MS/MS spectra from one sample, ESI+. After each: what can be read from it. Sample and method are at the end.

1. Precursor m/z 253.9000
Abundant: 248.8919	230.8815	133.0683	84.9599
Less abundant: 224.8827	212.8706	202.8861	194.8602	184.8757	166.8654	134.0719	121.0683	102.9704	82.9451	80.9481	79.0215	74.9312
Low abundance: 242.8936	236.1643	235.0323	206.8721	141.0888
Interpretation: Likely inorganic or metal-containing ion. Retention 1.3 min.

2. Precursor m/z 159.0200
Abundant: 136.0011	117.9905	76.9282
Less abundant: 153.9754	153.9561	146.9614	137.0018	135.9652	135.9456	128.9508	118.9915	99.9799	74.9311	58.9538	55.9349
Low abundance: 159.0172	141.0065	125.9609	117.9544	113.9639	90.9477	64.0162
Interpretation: Likely inorganic or metal-containing ion. Retention 1.1 min.

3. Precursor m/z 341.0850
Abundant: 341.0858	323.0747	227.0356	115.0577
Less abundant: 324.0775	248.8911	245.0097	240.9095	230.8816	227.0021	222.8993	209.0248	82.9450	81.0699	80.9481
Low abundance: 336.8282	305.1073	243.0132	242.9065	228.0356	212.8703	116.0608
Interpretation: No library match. No confident formula. Losses from the precursor: H2O to 323.0747. Fragments with one fitting formula: 81.0699 C6H9+. Retention 1.1 min.

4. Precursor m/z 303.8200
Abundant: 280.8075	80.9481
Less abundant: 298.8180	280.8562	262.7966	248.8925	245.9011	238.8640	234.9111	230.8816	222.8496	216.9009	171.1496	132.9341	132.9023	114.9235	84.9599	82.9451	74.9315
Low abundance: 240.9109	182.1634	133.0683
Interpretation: Likely inorganic or metal-containing ion. Retention 1.2 min.

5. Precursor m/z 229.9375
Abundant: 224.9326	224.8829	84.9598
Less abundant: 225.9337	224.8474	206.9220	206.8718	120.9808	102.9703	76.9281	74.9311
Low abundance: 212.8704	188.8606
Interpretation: Likely inorganic or metal-containing ion. Retention 1.2 min.

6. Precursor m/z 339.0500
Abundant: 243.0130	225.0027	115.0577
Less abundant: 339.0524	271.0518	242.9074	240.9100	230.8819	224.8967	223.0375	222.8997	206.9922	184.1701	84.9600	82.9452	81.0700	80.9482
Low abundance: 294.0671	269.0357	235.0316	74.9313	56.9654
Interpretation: Ion formula probably C18H11O7+. Possibly formed in the source. Some main peaks are unassigned, so the spectrum may be mixed. Retention 1.4 min.

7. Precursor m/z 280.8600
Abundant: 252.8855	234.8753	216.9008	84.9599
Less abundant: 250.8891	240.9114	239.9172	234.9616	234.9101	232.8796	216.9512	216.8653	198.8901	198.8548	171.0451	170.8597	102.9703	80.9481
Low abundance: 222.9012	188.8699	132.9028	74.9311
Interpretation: Likely inorganic or metal-containing ion. Retention 1.1 min.

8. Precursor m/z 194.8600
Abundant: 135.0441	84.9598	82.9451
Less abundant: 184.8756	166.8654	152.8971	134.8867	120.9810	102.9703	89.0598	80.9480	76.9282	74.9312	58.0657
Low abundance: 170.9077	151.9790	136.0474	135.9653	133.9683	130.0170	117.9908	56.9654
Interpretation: Likely inorganic or metal-containing ion. Retention 1.1 min.

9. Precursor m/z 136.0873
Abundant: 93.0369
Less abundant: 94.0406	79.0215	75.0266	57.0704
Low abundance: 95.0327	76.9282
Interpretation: Ion formula probably C6H15OS+. What was isolated is the M+1 isotope of that ion. Retention 1.5 min.

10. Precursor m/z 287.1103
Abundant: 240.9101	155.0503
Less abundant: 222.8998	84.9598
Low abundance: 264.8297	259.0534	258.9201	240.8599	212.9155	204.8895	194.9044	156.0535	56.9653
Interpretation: Ion formula probably C11H20NaO7+. Another ion of the same compound would help confirm this. Retention 1.2 min.

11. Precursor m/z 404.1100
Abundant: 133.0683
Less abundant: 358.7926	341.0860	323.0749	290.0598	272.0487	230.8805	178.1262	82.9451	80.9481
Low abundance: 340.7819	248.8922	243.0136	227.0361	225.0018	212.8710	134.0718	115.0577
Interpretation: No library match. Formula candidates: C19H22N3O3S2+ (61% of fragment height). If right, neutral C19H21N3O3S2, [M+H]+. If C19H22N3O3S2+: fragment formulas: 290.0598 C13H12N3O3S+, 272.0487 C13H10N3O2S+, 133.0683 C6H13OS+, 115.0577 C6H11S+. Retention 1.2 min.

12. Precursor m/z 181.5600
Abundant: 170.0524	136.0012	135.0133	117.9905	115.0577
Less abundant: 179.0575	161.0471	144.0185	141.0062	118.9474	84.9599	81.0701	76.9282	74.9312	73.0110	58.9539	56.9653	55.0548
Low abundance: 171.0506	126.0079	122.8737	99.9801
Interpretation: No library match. No confident formula. Retention 1.3 min.

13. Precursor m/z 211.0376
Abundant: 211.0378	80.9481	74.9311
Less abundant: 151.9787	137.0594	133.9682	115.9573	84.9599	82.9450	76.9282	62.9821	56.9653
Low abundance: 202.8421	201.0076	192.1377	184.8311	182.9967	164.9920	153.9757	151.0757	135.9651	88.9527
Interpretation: Likely inorganic or metal-containing ion. Retention 1.5 min.

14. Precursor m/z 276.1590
Abundant: 276.1592 [C16H22NO3+ precursor]	258.1489 [C16H20NO2+ (loss of H2O)]	240.1385 [C16H18NO+ (loss of 2 H2O)]
Less abundant: 271.0523	259.1525	253.0417	248.8923	241.1423	230.8819	230.1541 [C15H20NO+ (loss of CH2O2)]	213.1279 [C15H17O+ (loss of CH5NO2)]	212.8711	212.1436 [C15H18N+ (loss of CH2O2 + H2O)]	198.1277 [C14H16N+ (loss of C2H6O3)]	145.0684	133.0683	84.9598	56.9653
Low abundance: 228.1385	195.1172	159.0805	131.0857 [C10H11+]
Interpretation: C16H22NO3+; most likely C16H21NO3 as [M+H]+. No structure assigned. Retention 1.5 min.

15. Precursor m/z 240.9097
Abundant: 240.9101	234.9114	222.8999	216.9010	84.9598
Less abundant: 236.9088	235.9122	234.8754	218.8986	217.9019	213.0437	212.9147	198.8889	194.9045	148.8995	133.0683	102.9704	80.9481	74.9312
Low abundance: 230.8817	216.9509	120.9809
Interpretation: Likely inorganic or metal-containing ion. Retention 1.1 min.

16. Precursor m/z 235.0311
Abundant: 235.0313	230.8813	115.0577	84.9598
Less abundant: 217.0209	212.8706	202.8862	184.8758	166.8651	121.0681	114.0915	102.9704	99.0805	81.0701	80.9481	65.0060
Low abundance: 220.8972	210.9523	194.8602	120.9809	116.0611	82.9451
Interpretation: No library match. No confident formula. Losses from the precursor: H2O to 217.0209. Retention 1.1 min.

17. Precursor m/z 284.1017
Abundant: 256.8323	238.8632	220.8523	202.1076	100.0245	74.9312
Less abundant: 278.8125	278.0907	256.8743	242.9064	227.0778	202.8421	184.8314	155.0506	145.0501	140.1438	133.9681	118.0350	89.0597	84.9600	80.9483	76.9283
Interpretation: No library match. No confident formula. Fragments with one fitting formula: 145.0501 C6H9O4+, 89.0597 C4H9O2+. Retention 1.4 min.

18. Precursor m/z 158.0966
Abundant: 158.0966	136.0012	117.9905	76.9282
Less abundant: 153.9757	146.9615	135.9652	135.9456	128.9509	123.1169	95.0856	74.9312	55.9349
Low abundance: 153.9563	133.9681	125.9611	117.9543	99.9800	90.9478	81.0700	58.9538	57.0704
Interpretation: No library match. No confident formula. Retention 1.5 min.

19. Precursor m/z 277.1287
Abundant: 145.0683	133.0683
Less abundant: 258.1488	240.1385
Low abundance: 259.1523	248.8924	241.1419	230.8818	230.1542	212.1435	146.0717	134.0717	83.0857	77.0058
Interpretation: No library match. Formula candidates: C13H25O2S2+ (56% of fragment height). If right, neutral C13H24O2S2, [M+H]+. If C13H25O2S2+: peaks explained: 145.0683 C7H13OS+, 133.0683 C6H13OS+, 77.0058 C2H5OS+. Retention 1.4 min.

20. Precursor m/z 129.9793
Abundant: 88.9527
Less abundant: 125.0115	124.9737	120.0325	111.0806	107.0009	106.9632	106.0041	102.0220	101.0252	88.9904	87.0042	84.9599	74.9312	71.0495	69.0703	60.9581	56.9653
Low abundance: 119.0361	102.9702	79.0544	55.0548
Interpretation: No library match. No confident formula. Retention 1.2 min.

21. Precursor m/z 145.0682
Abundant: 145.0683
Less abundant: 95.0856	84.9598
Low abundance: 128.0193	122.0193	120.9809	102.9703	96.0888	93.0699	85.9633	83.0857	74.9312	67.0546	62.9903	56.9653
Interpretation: Composition C7H13OS+; not identified further. A better scan would help confirm this. Retention 1.2 min.

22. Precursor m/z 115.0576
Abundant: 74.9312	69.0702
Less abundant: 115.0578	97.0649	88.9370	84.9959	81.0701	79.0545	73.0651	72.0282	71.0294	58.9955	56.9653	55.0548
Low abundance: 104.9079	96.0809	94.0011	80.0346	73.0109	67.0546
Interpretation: C6H11S+; most likely C6H10S as [M+H]+. No structure assigned. Some main peaks are unassigned, so the spectrum may be mixed. Retention 1.4 min.

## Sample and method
Source given for the study: environmental samples
Instrument: Q Exactive
Study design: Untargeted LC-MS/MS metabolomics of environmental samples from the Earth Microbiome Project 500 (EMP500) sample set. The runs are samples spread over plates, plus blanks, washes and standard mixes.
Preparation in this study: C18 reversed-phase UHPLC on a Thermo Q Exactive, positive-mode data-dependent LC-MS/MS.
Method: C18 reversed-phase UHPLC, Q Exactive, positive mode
Title: EMP 500 Metabolomics
